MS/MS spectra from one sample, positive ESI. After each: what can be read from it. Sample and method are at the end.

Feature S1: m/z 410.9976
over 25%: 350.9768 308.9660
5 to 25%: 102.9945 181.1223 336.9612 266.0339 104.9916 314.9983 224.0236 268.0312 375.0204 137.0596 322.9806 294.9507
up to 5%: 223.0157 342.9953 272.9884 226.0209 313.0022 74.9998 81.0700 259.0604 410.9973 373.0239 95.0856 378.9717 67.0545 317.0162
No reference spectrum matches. No confident formula. Losses from the precursor: C2H4O2 to 350.9768. Low-mass fragments fit 137.0596 C8H9O2+. Eluted at 377 s.

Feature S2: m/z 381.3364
over 25%: 247.0602 81.0700 [C6H9+] 95.0855 [C7H11+] 109.1012 [C8H13+] 363.3264 [C24H43O2+ (loss of H2O)] 67.0546 [C5H7+] 121.1012 83.0857 [C6H11+] 69.0702 [C5H9+]
5 to 25%: 97.1011 [C7H13+] 123.1169 93.0699 [C7H9+] 107.0854 [C8H11+] 133.0052 57.0703 [C4H9+] 345.3159 [C24H41O+ (loss of 2 H2O)] 135.1168 55.0547 [C4H7+] 71.0859 [C5H11+] 119.0855 [C9H11+] 105.0697 [C8H9+] 147.1171 133.1012 173.1326 [C13H17+] 149.1327 [C11H17+] 161.1324 [C12H17+] 163.1478 [C12H19+] 137.1323 [C10H17+]
The ion is C24H45O3+. Eluted at 377 s.

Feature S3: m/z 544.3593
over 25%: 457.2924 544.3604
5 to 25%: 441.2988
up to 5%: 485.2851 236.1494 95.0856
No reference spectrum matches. Formula candidates: C27H50N3O8+ (score 0.34, explains 68%). Eluted at 387 s.

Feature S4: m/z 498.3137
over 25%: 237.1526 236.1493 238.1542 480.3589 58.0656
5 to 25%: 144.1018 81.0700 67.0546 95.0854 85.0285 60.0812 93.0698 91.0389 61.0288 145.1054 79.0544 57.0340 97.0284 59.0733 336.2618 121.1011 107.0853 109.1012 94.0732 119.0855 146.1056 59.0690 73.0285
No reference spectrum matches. No confident formula. Low-mass fragments fit 144.1018 C7H14NO2+, 119.0855 C9H11+, 109.1012 C8H13+, 107.0853 C8H11+, 97.0284 C5H5O2+, 95.0854 C7H11+, 93.0698 C7H9+, 91.0389 C3H7O3+, 85.0285 C4H5O2+, 81.0700 C6H9+, 79.0544 C6H7+, 73.0285 C3H5O2+, 67.0546 C5H7+, 61.0288 C2H5O2+, 60.0812 C3H10N+, 58.0656 C3H8N+. Eluted at 367 s.

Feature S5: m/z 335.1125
over 25%: 293.1018 [C15H17O6+ (loss of C2H2O)] 233.0808 [C13H13O4+ (loss of C4H6O3)]
5 to 25%: 95.0855 [C7H11+] 81.0700 [C6H9+] 145.1012 109.1011 [C8H13+] 163.1117 [C11H15O+ (loss of C6H4O6)] 67.0546 [C5H7+] 121.1011 93.0699 [C7H9+] 107.0855 [C8H11+] 135.1168 317.2471 279.1952 119.0855 [C9H11+] 201.1636 251.0915 [C13H15O5+ (loss of C4H4O2)] 133.1010 69.0702 [C5H9+] 123.1167 79.0544 [C6H7+] 215.0703 [C13H11O3+ (loss of C4H8O4)] 173.1322 [C13H17+ (loss of C4H2O7)] 131.0856 105.0699 [C8H9+] 137.0961 [C9H13O+ (loss of C8H6O6)] 161.1326 191.0702 [C11H11O3+ (loss of C6H8O4)]
Ion C17H19O7+, likely [M+H]+ of C17H18O7; structure open. Eluted at 348 s.

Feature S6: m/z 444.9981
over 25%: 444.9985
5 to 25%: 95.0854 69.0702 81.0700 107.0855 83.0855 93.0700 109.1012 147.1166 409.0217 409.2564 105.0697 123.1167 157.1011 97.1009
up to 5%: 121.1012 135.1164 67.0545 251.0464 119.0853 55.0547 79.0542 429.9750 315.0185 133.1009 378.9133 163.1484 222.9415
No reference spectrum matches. No confident formula. Losses from the precursor: HCl to 409.0217. Low-mass fragments fit 163.1484 C12H19+, 157.1011 C12H13+, 119.0853 C9H11+, 109.1012 C8H13+, 107.0855 C8H11+, 105.0697 C8H9+, 97.1009 C7H13+, 95.0854 C7H11+, 93.0700 C7H9+, 83.0855 C6H11+, 81.0700 C6H9+, 79.0542 C6H7+, 69.0702 C5H9+, 67.0545 C5H7+, 55.0547 C4H7+. Eluted at 347 s.

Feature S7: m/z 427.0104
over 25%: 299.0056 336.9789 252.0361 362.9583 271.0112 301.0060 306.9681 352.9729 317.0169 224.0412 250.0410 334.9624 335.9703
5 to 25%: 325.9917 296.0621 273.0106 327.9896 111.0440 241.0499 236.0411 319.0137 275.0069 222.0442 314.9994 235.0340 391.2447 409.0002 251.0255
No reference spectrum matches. No confident formula. Losses from the precursor: H2O to 409.0002. Low-mass fragments fit 111.0440 C6H7O2+. Eluted at 346 s.

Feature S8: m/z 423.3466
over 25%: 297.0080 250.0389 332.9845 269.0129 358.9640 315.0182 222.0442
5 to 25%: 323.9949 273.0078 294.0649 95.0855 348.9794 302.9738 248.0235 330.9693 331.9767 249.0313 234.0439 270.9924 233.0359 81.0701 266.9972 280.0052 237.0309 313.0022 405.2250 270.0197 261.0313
The ion is C26H47O4+. A better scan would help confirm this. Much of the strong signal is not assigned to this ion. Eluted at 345 s.

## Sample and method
Source given for the study: environmental samples
Acquired on: Q Exactive
Study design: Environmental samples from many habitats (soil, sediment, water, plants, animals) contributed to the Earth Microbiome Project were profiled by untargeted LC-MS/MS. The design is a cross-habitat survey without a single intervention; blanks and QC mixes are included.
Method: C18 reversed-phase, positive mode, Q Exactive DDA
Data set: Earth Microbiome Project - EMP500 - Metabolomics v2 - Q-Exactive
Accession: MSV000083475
